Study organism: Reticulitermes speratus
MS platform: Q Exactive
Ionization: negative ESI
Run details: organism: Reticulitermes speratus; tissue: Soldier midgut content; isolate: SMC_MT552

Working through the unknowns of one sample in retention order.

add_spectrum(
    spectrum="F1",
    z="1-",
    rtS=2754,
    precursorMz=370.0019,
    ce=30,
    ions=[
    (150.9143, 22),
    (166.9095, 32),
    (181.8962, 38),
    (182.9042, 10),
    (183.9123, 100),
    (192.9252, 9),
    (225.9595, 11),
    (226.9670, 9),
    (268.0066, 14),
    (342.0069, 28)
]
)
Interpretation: Reads as inorganic or metal-containing ion.

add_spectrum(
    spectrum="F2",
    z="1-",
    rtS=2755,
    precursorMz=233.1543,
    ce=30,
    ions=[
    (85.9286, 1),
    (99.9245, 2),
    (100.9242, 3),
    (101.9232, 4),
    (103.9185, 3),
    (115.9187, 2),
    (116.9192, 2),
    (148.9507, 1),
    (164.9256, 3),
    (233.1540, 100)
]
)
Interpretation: Reads as inorganic or metal-containing ion.

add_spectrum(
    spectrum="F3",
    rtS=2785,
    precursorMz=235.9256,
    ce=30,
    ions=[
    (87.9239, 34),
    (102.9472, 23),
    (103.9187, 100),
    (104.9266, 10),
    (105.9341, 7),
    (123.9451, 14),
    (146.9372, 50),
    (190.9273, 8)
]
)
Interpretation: Reads as inorganic or metal-containing ion.

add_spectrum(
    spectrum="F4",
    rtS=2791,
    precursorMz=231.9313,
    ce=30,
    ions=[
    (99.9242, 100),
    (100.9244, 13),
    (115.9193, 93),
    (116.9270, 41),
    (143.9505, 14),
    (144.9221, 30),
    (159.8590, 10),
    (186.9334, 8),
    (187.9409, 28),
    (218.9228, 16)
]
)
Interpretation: Reads as inorganic or metal-containing ion.

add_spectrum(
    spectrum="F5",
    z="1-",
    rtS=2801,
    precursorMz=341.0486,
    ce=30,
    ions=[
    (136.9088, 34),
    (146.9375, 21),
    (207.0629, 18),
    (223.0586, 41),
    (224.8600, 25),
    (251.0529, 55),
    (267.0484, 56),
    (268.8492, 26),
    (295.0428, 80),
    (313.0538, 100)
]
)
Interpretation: Precursor loses CO to 313.0538, C2H2O3 to 267.0484.

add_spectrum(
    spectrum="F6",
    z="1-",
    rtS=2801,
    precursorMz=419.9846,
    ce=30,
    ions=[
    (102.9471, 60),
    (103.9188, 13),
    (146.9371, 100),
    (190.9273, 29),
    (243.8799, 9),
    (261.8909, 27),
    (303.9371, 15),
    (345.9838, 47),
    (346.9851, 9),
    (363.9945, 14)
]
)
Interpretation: Reads as inorganic or metal-containing ion.

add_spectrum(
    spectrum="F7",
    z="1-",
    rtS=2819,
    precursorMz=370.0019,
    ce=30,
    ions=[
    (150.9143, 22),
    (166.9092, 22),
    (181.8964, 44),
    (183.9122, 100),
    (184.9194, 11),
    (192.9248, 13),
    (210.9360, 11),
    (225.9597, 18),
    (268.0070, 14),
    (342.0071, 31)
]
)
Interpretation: Reads as inorganic or metal-containing ion.

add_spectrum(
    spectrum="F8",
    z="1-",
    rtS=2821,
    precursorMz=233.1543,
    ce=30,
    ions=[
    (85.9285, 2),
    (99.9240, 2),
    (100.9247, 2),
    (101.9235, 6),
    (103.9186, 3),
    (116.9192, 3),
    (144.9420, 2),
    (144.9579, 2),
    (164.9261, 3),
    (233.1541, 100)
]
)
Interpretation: Reads as inorganic or metal-containing ion.

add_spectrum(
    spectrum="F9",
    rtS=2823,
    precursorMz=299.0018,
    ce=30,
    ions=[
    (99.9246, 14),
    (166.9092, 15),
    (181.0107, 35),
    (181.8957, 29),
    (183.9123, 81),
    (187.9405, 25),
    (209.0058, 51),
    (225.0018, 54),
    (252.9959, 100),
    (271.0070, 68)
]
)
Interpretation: Precursor loses CO to 271.0070, C2H2O3 to 225.0018.

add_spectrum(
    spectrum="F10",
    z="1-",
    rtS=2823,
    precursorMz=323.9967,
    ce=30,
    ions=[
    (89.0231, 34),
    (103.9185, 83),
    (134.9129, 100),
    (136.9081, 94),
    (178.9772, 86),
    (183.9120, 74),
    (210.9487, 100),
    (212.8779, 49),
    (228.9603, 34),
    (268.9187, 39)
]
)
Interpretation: Reads as inorganic or metal-containing ion.

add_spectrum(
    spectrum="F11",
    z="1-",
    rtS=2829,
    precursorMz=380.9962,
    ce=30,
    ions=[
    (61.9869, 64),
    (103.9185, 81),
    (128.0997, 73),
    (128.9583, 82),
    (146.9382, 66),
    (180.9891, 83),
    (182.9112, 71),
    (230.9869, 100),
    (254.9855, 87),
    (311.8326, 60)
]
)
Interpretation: Reads as inorganic or metal-containing ion.

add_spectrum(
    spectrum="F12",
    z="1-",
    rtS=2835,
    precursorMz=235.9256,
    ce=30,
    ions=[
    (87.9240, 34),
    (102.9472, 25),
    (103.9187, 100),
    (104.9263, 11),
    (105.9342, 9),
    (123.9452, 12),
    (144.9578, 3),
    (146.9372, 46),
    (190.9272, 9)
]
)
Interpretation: Reads as inorganic or metal-containing ion.

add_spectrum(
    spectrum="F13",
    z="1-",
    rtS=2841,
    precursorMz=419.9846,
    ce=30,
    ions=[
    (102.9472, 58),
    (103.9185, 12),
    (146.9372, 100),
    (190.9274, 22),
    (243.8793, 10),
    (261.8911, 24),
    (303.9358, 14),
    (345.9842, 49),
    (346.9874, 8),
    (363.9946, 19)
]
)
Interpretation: Reads as inorganic or metal-containing ion.

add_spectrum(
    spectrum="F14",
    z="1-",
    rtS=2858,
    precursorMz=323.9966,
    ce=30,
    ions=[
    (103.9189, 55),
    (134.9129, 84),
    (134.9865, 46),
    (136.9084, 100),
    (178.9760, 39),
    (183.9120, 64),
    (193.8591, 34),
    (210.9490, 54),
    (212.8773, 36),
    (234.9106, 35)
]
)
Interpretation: Reads as inorganic or metal-containing ion.

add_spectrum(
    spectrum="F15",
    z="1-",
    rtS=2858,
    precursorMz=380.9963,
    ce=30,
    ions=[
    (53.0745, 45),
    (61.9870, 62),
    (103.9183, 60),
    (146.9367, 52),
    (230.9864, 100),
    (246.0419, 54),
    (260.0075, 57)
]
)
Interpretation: Reads as inorganic or metal-containing ion.

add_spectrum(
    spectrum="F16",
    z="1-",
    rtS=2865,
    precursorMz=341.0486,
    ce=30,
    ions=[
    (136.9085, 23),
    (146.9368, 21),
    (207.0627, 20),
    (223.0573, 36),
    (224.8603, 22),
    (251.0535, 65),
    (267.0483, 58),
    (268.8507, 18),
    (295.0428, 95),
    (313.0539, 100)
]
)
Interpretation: Precursor loses CO to 313.0539, C2H2O3 to 267.0483.

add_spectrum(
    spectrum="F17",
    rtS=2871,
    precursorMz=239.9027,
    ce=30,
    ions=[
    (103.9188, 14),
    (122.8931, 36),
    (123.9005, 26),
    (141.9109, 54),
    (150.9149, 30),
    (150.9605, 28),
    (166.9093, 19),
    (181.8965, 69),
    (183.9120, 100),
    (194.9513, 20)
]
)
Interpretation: Reads as inorganic or metal-containing ion.

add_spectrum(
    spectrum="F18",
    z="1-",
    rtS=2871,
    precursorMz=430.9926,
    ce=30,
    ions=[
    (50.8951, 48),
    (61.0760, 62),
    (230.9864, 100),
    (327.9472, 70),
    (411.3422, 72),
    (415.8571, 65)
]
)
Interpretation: Reads as inorganic or metal-containing ion.

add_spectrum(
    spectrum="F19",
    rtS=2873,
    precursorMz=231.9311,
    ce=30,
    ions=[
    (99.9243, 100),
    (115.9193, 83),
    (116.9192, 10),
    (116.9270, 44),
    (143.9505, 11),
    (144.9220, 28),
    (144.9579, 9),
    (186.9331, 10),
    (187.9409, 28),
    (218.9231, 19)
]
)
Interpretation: Reads as inorganic or metal-containing ion.

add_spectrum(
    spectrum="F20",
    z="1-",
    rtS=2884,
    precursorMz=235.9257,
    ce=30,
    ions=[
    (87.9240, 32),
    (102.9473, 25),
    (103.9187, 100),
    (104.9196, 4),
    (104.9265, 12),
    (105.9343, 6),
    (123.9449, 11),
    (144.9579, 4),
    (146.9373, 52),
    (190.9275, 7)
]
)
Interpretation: Reads as inorganic or metal-containing ion.

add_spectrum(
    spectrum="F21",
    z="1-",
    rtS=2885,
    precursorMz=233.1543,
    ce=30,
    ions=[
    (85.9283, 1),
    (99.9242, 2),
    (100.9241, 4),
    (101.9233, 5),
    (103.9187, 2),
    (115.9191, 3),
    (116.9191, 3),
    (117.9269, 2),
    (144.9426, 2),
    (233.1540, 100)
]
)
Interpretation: Reads as inorganic or metal-containing ion.

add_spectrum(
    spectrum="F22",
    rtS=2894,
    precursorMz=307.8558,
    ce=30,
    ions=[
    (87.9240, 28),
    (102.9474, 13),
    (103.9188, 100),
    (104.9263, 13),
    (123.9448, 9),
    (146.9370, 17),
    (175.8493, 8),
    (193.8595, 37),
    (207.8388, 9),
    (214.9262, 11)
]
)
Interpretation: Reads as inorganic or metal-containing ion.

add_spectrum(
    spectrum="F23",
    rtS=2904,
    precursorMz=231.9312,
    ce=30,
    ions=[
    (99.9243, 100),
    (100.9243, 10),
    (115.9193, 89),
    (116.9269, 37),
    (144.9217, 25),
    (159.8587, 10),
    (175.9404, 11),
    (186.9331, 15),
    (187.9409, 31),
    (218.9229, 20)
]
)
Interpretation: Reads as inorganic or metal-containing ion.

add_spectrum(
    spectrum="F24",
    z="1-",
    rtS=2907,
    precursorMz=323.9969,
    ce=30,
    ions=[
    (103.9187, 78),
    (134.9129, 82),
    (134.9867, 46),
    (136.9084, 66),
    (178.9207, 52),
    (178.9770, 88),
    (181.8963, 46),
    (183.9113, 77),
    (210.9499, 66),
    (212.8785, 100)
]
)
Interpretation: Reads as inorganic or metal-containing ion.

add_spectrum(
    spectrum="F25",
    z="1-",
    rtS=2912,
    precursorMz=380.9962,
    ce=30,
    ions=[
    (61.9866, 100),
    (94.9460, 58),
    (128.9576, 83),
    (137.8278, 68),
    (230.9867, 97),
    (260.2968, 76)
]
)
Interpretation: Reads as inorganic or metal-containing ion.

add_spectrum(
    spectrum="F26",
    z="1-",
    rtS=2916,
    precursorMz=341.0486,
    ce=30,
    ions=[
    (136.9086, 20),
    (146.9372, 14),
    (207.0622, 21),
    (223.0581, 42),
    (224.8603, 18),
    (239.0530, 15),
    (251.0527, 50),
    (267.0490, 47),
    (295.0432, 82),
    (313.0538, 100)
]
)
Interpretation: Precursor loses CO to 313.0538, CH2O2 to 295.0432, C2H2O3 to 267.0490.

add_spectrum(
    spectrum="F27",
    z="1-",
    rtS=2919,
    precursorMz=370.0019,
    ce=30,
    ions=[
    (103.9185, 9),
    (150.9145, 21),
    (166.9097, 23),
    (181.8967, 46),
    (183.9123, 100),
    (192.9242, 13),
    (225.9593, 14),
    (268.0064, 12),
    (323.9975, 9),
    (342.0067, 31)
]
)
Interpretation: Reads as inorganic or metal-containing ion.

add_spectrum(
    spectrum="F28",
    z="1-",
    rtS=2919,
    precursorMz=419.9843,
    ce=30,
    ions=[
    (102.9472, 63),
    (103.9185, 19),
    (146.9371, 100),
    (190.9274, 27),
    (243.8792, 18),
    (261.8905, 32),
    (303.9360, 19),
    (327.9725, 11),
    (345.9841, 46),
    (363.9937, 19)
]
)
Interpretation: Reads as inorganic or metal-containing ion.

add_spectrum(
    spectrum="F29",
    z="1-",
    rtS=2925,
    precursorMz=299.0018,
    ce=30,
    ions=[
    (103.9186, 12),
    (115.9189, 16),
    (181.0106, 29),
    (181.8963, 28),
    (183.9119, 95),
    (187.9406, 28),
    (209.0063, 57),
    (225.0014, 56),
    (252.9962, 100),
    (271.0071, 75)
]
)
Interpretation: Precursor loses CO to 271.0071, CH2O2 to 252.9962, C2H2O3 to 225.0014.

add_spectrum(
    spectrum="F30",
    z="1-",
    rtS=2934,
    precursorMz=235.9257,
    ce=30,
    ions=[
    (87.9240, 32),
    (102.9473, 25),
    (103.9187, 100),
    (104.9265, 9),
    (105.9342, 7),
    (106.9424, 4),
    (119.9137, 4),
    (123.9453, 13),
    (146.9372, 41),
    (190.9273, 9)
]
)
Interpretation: Reads as inorganic or metal-containing ion.
